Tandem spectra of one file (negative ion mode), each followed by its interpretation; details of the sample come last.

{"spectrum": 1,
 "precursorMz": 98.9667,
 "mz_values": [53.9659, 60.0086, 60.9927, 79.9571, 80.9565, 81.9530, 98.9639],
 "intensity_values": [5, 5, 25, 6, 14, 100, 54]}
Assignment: Likely inorganic or metal-containing ion. Observed at 1173 s. Collision energy 77.

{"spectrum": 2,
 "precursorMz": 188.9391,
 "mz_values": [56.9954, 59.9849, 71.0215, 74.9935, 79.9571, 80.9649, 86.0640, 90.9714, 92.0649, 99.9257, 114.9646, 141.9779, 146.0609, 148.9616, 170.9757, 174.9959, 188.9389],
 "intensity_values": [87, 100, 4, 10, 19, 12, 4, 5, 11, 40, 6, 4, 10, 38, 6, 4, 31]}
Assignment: Likely inorganic or metal-containing ion. Observed at 1177 s. Collision energy 77.

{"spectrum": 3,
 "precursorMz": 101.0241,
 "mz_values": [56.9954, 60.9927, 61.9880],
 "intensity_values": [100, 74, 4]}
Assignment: Tentative composition C4H5O3-. This spectrum alone may not be enough to confirm it. Much of the strong signal is not assigned to this ion. The spectrum may be mixed. Observed at 1183 s. Collision energy 77.

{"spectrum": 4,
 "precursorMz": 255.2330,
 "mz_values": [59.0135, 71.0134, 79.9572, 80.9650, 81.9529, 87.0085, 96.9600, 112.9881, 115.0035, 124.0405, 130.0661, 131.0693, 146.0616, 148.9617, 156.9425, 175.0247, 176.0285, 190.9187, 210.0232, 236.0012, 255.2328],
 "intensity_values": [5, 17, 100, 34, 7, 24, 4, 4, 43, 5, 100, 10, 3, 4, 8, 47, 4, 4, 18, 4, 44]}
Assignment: Tentative composition C16H31O2-. Much of the strong signal is not assigned to this ion. The spectrum may be mixed. Observed at 1169 s. Collision energy 77.

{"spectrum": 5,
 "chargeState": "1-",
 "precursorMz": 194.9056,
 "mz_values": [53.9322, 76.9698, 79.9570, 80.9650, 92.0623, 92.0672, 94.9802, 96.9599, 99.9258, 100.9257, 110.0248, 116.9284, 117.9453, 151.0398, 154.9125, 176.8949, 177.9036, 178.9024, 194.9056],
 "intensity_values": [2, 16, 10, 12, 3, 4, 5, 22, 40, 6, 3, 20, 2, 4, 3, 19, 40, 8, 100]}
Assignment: Likely inorganic or metal-containing ion. Observed at 1174 s. Collision energy 77.

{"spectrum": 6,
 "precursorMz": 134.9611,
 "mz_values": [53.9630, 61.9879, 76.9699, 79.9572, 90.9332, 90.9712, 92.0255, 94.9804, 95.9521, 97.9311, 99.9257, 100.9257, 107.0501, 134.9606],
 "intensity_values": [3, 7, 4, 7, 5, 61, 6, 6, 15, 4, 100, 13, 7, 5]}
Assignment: Likely inorganic or metal-containing ion. Observed at 1180 s. Collision energy 77.

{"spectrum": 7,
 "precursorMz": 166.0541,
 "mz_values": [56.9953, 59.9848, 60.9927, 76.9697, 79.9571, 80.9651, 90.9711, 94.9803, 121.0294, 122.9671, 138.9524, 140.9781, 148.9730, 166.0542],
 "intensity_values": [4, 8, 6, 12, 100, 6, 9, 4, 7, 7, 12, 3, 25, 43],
 "label": ["", "", "CHO3-", "CHO2S- (loss of C4H11NO)", "", "HO3S- (loss of C5H11N)", "", "CH3O3S- (loss of C4H9N)", "", "", "", "", "", "C5H12NO3S- precursor"]}
Assignment: Likely formula C5H13NO3S ([M-H]-, ion C5H12NO3S-). Class: Organic sulfonic acids and derivatives. Observed at 1165 s. Collision energy 77.
Possible structures for C5H13NO3S [M-H]- (probability): 2-(propylamino)ethanesulfonic acid, CCCNCCS(=O)(=O)O: 8%; 2-(propan-2-ylamino)ethanesulfonic acid, CC(C)NCCS(=O)(=O)O: 4%; not listed: 88%

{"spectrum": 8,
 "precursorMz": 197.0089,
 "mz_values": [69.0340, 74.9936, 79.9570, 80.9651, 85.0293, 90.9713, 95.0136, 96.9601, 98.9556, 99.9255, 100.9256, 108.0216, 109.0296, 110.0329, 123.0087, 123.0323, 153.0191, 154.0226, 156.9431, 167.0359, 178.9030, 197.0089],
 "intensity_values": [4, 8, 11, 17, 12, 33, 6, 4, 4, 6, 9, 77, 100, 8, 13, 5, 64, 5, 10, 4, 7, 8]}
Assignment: Precursor loses CO2 to 153.0191, C2H2O3 to 123.0087. Candidate ion formulas, none certain: C8H5O6-, score 0.94. The first would be C8H6O6 as [M-H]-. Under C8H5O6-: main product ions: 153.0191 C7H5O4-, 109.0296 C6H5O2-, 95.0136 C5H3O2-. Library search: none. Observed at 1177 s. Collision energy 77.

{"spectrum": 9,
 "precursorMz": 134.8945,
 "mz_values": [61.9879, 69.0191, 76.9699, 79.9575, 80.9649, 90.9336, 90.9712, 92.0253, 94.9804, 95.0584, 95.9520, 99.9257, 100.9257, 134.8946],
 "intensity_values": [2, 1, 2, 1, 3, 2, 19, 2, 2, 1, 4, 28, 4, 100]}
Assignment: Likely inorganic or metal-containing ion. The spectrum may be mixed. Observed at 1183 s. Collision energy 77.

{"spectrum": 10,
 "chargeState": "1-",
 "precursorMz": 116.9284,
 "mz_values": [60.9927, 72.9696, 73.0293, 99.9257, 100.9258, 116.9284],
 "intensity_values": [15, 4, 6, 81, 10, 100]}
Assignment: Likely inorganic or metal-containing ion. This scan alone may not settle the call. Observed at 1180 s. Collision energy 77.

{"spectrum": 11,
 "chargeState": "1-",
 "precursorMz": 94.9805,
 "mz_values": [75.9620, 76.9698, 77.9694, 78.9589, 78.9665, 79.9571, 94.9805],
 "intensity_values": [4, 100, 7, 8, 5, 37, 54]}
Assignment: Likely inorganic or metal-containing ion. Observed at 1176 s. Collision energy 77.

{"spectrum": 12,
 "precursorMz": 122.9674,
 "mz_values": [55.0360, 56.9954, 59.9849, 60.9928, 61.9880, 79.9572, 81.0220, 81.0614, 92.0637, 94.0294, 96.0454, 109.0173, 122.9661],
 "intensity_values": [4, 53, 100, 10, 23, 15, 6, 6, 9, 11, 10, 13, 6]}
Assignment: Formula: undetermined. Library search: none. Observed at 1171 s. Collision energy 77.

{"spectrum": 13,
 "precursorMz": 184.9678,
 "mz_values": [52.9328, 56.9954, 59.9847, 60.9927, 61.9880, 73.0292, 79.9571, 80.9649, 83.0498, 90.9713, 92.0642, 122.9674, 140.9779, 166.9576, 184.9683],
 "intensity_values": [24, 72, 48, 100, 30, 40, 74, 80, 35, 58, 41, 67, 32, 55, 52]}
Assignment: Precursor loses H2O to 166.9576, CO2 to 140.9779. Candidate ion formulas, none certain: C3H6O5PS-, score 0.46. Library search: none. Observed at 1174 s. Collision energy 77.

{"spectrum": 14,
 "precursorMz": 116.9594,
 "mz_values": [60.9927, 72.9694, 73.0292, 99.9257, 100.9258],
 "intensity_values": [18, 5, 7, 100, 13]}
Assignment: Likely inorganic or metal-containing ion. The spectrum may be mixed. Observed at 1171 s. Collision energy 77.

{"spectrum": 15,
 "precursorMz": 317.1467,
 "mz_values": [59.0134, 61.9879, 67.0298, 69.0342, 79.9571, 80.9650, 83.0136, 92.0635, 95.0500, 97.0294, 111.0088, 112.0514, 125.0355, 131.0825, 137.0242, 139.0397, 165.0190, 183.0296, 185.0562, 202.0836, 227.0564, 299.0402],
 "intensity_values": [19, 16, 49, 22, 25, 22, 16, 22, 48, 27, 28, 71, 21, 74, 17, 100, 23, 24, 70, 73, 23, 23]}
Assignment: Low-mass fragments fit 139.0397 C7H7O3-, 131.0825 C5H11N2O2-, 125.0355 C5H5N2O2-, 112.0514 C4H6N3O-, 111.0088 C5H3O3-, 97.0294 C5H5O2-, 95.0500 C6H7O-, 83.0136 C4H3O2-, 69.0342 C4H5O-, 67.0298 C3H3N2-, 59.0134 C2H3O2-. Formula: undetermined. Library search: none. Observed at 1170 s. Collision energy 77.

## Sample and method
Study organism: Mus musculus
MS platform: Thermo Q Exactive Orbitrap
Preparation in this study: Stool homogenized in 50% acetonitrile, extracted with cold methanol containing labelled internal standards; 10 uL injected on HILIC (ZIC-pHILIC) LC-MS, Q Exactive Orbitrap, full scan with polarity switching, 85-1275 m/z; IDEOM processing.
Run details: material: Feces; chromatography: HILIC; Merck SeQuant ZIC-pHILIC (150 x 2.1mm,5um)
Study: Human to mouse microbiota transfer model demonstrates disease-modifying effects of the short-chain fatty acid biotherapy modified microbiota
